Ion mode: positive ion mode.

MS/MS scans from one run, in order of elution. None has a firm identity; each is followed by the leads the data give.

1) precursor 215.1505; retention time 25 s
60.0561 3; 70.0655 20 [C4H8N+ (C5H11N3O2 lost)]; 72.0811 6 [C4H10N+ (C5H9N3O2 lost)]; 86.0602 8 [C4H8NO+ (C5H11N3O lost)]; 110.0714 13 [C5H8N3+ (C4H11NO2 lost)]; 116.0707 7 [C5H10NO2+ (C4H9N3 lost)]; 127.0979 8 [C5H11N4+ (C4H8O2 lost)]; 137.1075 12 [C8H13N2+ (CH6N2O2 lost)];
138.1024 4 [C7H12N3+ (C2H7NO2 lost)]; 144.1021 3; 168.1133 3; 179.1293 51 [C9H15N4+ (2 H2O lost)]; 182.0927 15; 183.0966 3; 184.1082 4; 197.0926 3;
197.1400 100 [C9H17N4O+ (H2O lost)]; 198.1431 4
Annotation: Likely formula C9H18N4O2 ([M+H]+, ion C9H19N4O2+).
Chance of each structure for C9H18N4O2 [M+H]+: CCCC(=O)NC(C=O)CCN=C(N)N (in silico) 0.12 | CC=CNC(CCCN=C(N)N)C(=O)O 0.04 | not listed 0.84

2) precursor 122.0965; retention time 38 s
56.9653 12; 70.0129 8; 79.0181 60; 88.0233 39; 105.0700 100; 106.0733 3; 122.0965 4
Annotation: Tentative composition C8H12N+. This ion alone may not settle the call. Some main peaks are unassigned, so the spectrum may be mixed.

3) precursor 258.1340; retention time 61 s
55.0548 18 [C4H7+]; 70.0654 22 [C4H8N+ (C8H12O5 lost)]; 72.0810 100 [C4H10N+ (C8H10O5 lost)]; 84.0446 5 [C4H6NO+ (C8H14O4 lost)]; 84.0808 28 [C5H10N+ (C7H10O5 lost)]; 86.0966 37 [C5H12N+ (C7H8O5 lost)]; 89.0593 5 [C4H9O2+ (C8H11NO3 lost)]; 93.0698 9 [C7H9+ (C5H11NO5 lost)];
110.0714 29; 112.1118 5 [C7H14N+ (C5H6O5 lost)]; 127.0576 20; 129.1022 9; 140.0693 5; 154.1224 7 [C9H16NO+ (C3H4O4 lost)]; 175.1188 6; 216.9499 5;
222.1484 5; 235.1196 19
Annotation: Tentative composition C12H20NO5+. A better scan would help confirm this.

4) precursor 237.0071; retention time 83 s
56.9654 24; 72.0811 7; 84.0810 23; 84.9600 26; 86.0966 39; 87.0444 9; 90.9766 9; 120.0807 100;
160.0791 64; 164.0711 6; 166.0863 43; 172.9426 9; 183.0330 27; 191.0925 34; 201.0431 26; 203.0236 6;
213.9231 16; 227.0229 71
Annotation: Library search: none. No formula scored well. Small ions: 87.0444 C4H7O2+.

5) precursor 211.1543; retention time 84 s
69.0701 6 [C5H9+ (C5H10N4O lost)]; 70.0655 5 [C4H8N+ (C6H11N3O lost)]; 85.0280 5; 86.0965 5 [C5H12N+ (C5H7N3O lost)]; 87.0442 6; 96.0445 48 [C5H6NO+ (C5H13N3 lost)]; 110.0714 40 [C5H8N3+ (C5H11NO lost)]; 114.0669 5 [C4H8N3O+ (C6H11N lost)];
122.0601 7 [C7H8NO+ (C3H11N3 lost)]; 127.0980 24 [C5H11N4+ (C5H8O lost)]; 149.0602 4; 151.1231 41 [C9H15N2+ (CH4N2O lost)]; 162.0551 18; 163.0590 8; 164.0611 28; 168.0658 18;
193.1452 100 [C10H17N4+ (H2O lost)]; 211.1559 63 [precursor]
Annotation: Tentative composition C10H19N4O+. The call may need more than this one scan.

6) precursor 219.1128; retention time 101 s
84.0810 2; 145.0846 2; 160.0758 100 [C10H10NO+ (C2H5NO lost)]; 161.0792 2; 172.9409 4; 172.9528 9; 182.1177 8; 190.9536 11;
200.1283 11; 202.0863 8 [C12H12NO2+ (NH3 lost)]; 219.1136 8 [precursor]
Annotation: [M+H]+ of C12H14N2O2; a weak lead is N-Acetylserotonin, CC(=O)NCCc1c[nH]c2ccc(O)cc12 or something close to it.
Chance of each structure for C12H14N2O2 [M+H]+: N-Acetylserotonin, CC(=O)NCCc1c[nH]c2ccc(O)cc12 0.26 | not listed 0.74

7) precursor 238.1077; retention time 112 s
72.0812 6 [C4H10N+ (C8H6O4 lost)]; 84.0810 16 [C5H10N+ (C7H6O4 lost)]; 84.9599 6; 89.0599 15 [C4H9O2+ (C8H7NO2 lost)]; 93.0700 5 [C7H9+ (C5H7NO4 lost)]; 107.0492 31 [C7H7O+ hydroxybenzyl]; 120.0810 18 [C8H10N+ phenylalanine immonium]; 121.0649 100 [C8H9O+ (C4H7NO3 lost)];
122.0682 7; 129.1017 5; 133.0861 4 [C6H13O3+ (C6H3NO lost)]; 136.0759 26 [C8H10NO+ tyrosine immonium]; 165.0546 7 [C9H9O3+ (C3H7NO lost)]; 182.0813 7 [C9H12NO3+ (C3H4O lost)]; 192.1019 6 [C11H14NO2+ (CH2O2 lost)]; 215.9643 4;
220.0971 21 [C12H14NO3+ (H2O lost)]; 238.1052 4 [precursor]
Annotation: [M+H]+ of C12H15NO4, probably 3-(4-hydroxyphenyl)-2-(propanoylamino)propanoic acid, CCC(=O)NC(Cc1ccc(O)cc1)C(=O)O.
Chance of each structure for C12H15NO4 [M+H]+: 3-(4-hydroxyphenyl)-2-(propanoylamino)propanoic acid, CCC(=O)NC(Cc1ccc(O)cc1)C(=O)O 0.80 | [2-(4-hydroxyphenyl)-1-(propanoylamino)ethyl] formate, CCC(=O)NC(Cc1ccc(O)cc1)OC=O 0.07 | not listed 0.13

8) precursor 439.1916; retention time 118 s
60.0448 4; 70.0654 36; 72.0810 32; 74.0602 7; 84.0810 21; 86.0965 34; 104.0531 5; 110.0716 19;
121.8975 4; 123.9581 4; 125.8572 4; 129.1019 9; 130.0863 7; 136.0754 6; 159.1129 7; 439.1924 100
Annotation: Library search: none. No formula scored well. Small ions: 86.0965 C5H12N+, 84.0810 C5H10N+, 74.0602 C3H8NO+, 72.0810 C4H10N+, 70.0654 C4H8N+, 60.0448 C2H6NO+. Often a marker: 86.0965 (leucine or isoleucine immonium), 84.0810 (lysine or pipecolate immonium), 70.0654 (proline immonium); isomers are possible.

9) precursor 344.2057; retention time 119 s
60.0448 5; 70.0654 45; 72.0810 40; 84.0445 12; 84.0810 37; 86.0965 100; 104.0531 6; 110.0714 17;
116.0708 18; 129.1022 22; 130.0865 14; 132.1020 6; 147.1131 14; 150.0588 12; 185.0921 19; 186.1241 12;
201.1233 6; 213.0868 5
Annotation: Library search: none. No formula scored well. Small ions: 130.0865 C6H12NO2+, 116.0708 C5H10NO2+, 86.0965 C5H12N+, 84.0810 C5H10N+, 84.0445 C4H6NO+, 72.0810 C4H10N+, 70.0654 C4H8N+, 60.0448 C2H6NO+. Often a marker: 86.0965 (leucine or isoleucine immonium), 84.0810 (lysine or pipecolate immonium), 70.0654 (proline immonium); isomers are possible.

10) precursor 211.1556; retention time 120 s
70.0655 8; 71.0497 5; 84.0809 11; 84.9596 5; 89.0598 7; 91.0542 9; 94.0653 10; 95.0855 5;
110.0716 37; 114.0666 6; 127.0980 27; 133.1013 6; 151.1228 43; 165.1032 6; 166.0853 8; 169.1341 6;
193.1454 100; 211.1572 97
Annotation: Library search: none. Candidate ion formulas, none certain: C10H19N4O+ 0.70. Top candidate: [M+H]+ of C10H18N4O. If C10H19N4O+: main product ions: 193.1454 C10H17N4+, 169.1341 C9H17N2O+, 165.1032 C9H13N2O+, 151.1228 C9H15N2+, 127.0980 C5H11N4+, 114.0666 C4H8N3O+, 110.0716 C5H8N3+, 95.0855 C7H11+, 94.0653 C6H8N+, 91.0542 C7H7+, 84.0809 C5H10N+, 71.0497 C4H7O+, 70.0655 C4H8N+. Mass differences fit H2O to 193.1454.

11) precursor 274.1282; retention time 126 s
70.0653 27 [C4H8N+]; 84.0445 7 [C4H6NO+ (C8H14O5 lost)]; 84.0811 24 [C5H10N+ (C7H10O6 lost)]; 84.9598 9; 86.0965 100 [C5H12N+ (C7H8O6 lost)]; 101.0710 17; 110.0717 8; 114.0663 9;
116.0710 8 [C5H10NO2+ (C7H10O4 lost)]; 123.0441 17 [C7H7O2+ (C5H13NO4 lost)]; 146.1175 55 [C7H16NO2+ (C5H4O4 lost)]; 165.0543 30 [C9H9O3+ (C3H11NO3 lost)]; 197.1282 19; 232.9276 38; 239.0910 37 [C12H15O5+ (H2O + NH3 lost)]; 250.9389 27;
256.1652 21; 256.1902 8
Annotation: Likely formula C12H19NO6 ([M+H]+, ion C12H20NO6+).

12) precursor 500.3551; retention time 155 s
70.0654 81 [C4H8N+]; 72.0811 44 [C4H10N+]; 84.0444 11 [C4H6NO+]; 84.0809 29 [C5H10N+]; 86.0965 100 [C5H12N+]; 102.0550 9 [C4H8NO2+]; 110.0712 15 [C5H8N3+]; 116.0707 8 [C5H10NO2+];
120.0809 15 [C8H10N+]; 129.1023 27 [C6H13N2O+]; 143.1178 5 [C7H15N2O+]; 156.0770 10 [C6H10N3O2+]; 169.1335 4 [C9H17N2O+]; 183.1493 5 [C10H19N2O+]; 217.1183 30 [C9H17N2O4+]; 253.1658 23 [C12H21N4O2+];
387.2731 10; 500.3568 45 [precursor]
Annotation: Likely formula C23H45N7O5 ([M+H]+, ion C23H46N7O5+).

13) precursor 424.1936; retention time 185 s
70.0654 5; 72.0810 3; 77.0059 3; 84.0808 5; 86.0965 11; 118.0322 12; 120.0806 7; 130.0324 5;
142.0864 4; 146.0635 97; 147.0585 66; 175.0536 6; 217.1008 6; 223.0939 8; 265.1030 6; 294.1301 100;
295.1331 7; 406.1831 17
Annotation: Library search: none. No formula scored well. Mass differences fit H2O to 406.1831. Small ions: 120.0806 C8H10N+, 86.0965 C5H12N+.

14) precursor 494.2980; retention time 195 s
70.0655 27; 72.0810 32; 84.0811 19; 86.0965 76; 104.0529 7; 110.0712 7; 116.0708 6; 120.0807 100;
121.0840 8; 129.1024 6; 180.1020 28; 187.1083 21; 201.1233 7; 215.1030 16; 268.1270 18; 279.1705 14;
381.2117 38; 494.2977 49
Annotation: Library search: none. No formula scored well. Small ions: 120.0807 C8H10N+, 116.0708 C5H10NO2+, 110.0712 C5H8N3+, 86.0965 C5H12N+, 84.0811 C5H10N+, 72.0810 C4H10N+, 70.0655 C4H8N+. Often a marker: 120.0807 (phenylalanine immonium), 86.0965 (leucine or isoleucine immonium), 84.0811 (lysine or pipecolate immonium); isomers are possible.

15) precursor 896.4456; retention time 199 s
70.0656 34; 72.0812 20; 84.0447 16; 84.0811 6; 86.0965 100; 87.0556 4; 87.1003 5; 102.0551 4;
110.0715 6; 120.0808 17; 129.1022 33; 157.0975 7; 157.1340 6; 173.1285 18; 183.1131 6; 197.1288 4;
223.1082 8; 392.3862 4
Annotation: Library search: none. No formula scored well. Small ions: 157.1340 C8H17N2O+, 120.0808 C8H10N+, 86.0965 C5H12N+, 84.0811 C5H10N+, 84.0447 C4H6NO+, 72.0812 C4H10N+, 70.0656 C4H8N+. Often a marker: 120.0808 (phenylalanine immonium), 86.0965 (leucine or isoleucine immonium), 84.0447 (glutamate or glutamine fragment); isomers are possible.

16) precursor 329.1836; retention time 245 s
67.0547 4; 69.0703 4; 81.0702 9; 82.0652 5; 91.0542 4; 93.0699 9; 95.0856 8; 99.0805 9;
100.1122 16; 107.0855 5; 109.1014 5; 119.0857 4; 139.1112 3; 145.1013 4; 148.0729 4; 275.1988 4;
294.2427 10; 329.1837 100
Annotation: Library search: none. No formula scored well. Small ions: 145.1013 C11H13+, 119.0857 C9H11+, 109.1014 C8H13+, 107.0855 C8H11+, 100.1122 C6H14N+, 95.0856 C7H11+, 93.0699 C7H9+, 91.0542 C7H7+, 82.0652 C5H8N+, 81.0702 C6H9+, 69.0703 C5H9+, 67.0547 C5H7+. Often a marker: 91.0542 (benzyl or tropylium); isomers are possible.

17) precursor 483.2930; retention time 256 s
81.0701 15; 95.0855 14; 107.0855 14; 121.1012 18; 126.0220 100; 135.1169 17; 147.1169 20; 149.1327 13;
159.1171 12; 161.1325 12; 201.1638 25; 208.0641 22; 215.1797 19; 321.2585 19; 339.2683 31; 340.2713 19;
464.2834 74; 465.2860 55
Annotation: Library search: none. No formula scored well. Small ions: 161.1325 C12H17+, 159.1171 C12H15+, 149.1327 C11H17+, 147.1169 C11H15+, 135.1169 C10H15+, 121.1012 C9H13+, 107.0855 C8H11+, 95.0855 C7H11+, 81.0701 C6H9+.

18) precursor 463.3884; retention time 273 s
72.0810 36 [C4H10N+]; 93.0701 20 [C7H9+]; 107.0857 19 [C8H11+]; 121.1013 17 [C9H13+]; 126.0221 63; 135.1172 20 [C10H15+]; 149.1329 20 [C11H17+]; 175.1485 21 [C13H19+];
201.1635 29 [C15H21+]; 208.0643 23; 215.1799 24 [C16H23+]; 321.2587 19; 338.1401 28; 339.2698 22; 410.3419 23 [C28H44NO+ (2 H2O + NH3 lost)]; 427.3694 36 [C28H47N2O+ (2 H2O lost)];
445.3799 53 [C28H49N2O2+ (H2O lost)]; 463.3896 100 [precursor]
Annotation: Likely formula C28H50N2O3 ([M+H]+, ion C28H51N2O3+).
Chance of each structure for C28H50N2O3 [M+H]+: CC(CCC(=O)NCCCCN)C1CCC2C3CC(O)C4CC(O)CCC4(C)C3CCC12C (in silico) 0.16 | not listed 0.84

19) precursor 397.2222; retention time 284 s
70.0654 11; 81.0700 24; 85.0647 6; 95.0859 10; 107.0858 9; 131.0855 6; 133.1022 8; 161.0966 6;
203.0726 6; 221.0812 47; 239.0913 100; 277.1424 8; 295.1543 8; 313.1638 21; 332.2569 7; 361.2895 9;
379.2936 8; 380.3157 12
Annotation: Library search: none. No formula scored well. Small ions: 131.0855 C10H11+, 107.0858 C8H11+, 95.0859 C7H11+, 81.0700 C6H9+, 70.0654 C4H8N+.

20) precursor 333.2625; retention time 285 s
67.0546 29 [C5H7+]; 69.0701 25 [C5H9+]; 81.0699 100 [C6H9+]; 85.0650 16 [C5H9O+]; 85.1010 18 [C6H13+]; 95.0856 65 [C7H11+]; 107.0854 27 [C8H11+]; 109.1015 53 [C8H13+];
119.0859 17 [C9H11+]; 133.1011 15 [C10H13+]; 149.0600 51; 149.1334 21 [C11H17+ (C7H20O5 lost)]; 156.0655 48; 185.0972 14; 261.2225 16 [C18H29O+ (H8O4 lost)]; 266.1374 28;
279.2307 83 [C18H31O2+ (3 H2O lost)]; 315.1929 24
Annotation: Likely formula C18H36O5 ([M+H]+, ion C18H37O5+). A better scan would help confirm this.
Chance of each structure for C18H36O5 [M+H]+: CCCCCC(O)C(O)CC(O)CCCCCCCCC(=O)O (in silico) 0.04 | 9,10,13-trihydroxystearic acid, CCCCCC(O)CCC(O)C(O)CCCCCCCC(=O)O 0.03 | 9,12,13-trihydroxyoctadecanoic acid, CCCCCC(O)C(O)CCC(O)CCCCCCCC(=O)O (in silico) 0.03 | not listed 0.90

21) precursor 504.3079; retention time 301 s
81.0700 8 [C6H9+]; 95.0854 10 [C7H11+]; 105.0699 3; 107.0855 4 [C8H11+]; 109.1016 3; 118.0862 100 [C5H12NO2+]; 133.1006 3; 148.0037 19;
163.1481 3; 171.1166 3; 175.1490 4; 279.2338 6; 379.2232 3; 409.1823 11; 427.1924 8; 445.2085 3;
463.2143 4; 504.3099 27 [precursor]
Annotation: Tentative composition C25H47NO7P+. The call may need more than this one scan.

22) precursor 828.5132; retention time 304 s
69.0338 8 [C4H5O+]; 85.0286 46 [C4H5O2+]; 86.0965 8; 95.0859 7 [C7H11+]; 97.0286 29 [C5H5O2+]; 99.0438 8 [C5H7O2+]; 109.0285 100 [C6H5O2+]; 127.0389 82 [C6H7O3+];
145.0498 27 [C6H9O4+]; 169.0498 7 [C8H9O4+]; 177.1624 5; 187.0602 28 [C8H11O5+]; 189.1645 5 [C14H21+]; 205.0704 97 [C8H13O6+]; 350.8169 6; 383.9064 6;
514.8340 6; 794.5166 6
Annotation: Tentative composition C43H74NO14+. This ion alone may not settle the call.

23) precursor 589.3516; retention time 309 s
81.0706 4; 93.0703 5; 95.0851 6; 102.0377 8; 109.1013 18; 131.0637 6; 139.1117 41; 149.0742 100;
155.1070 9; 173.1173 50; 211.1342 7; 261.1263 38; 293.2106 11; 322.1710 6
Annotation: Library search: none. No formula scored well. Small ions: 155.1070 C9H15O2+, 109.1013 C8H13+, 95.0851 C7H11+.

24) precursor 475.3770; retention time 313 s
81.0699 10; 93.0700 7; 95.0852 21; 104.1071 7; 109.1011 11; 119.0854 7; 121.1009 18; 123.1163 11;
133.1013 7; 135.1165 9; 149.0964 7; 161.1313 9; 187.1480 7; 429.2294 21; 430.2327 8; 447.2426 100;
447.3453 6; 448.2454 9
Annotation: Tentative composition C30H51O4+. Some main peaks are unassigned, so the spectrum may be mixed.

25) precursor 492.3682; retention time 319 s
95.0857 4; 100.0757 100 [C5H10NO+]; 101.0598 10 [C5H9O2+]; 107.0853 3; 118.0862 28 [C5H12NO2+]; 121.1015 4 [C9H13+]; 133.1013 4 [C10H13+]; 149.1325 3;
161.1326 5 [C12H17+]; 200.1281 8 [C10H18NO3+]; 215.1797 5 [C16H23+]; 321.2579 7; 339.2689 10; 456.3474 70 [C29H46NO3+ (2 H2O lost)]; 457.3526 10; 465.2531 4;
474.3583 14 [C29H48NO4+ (H2O lost)]; 492.3712 4 [precursor]
Annotation: Likely Val-DCA, CC(C)C(NC(=O)CCC(C)C1CCC2C3CCC4CC(O)CCC4(C)C3CC(O)C12C)C(=O)O or a close isomer (C29H49NO5, [M+H]+).
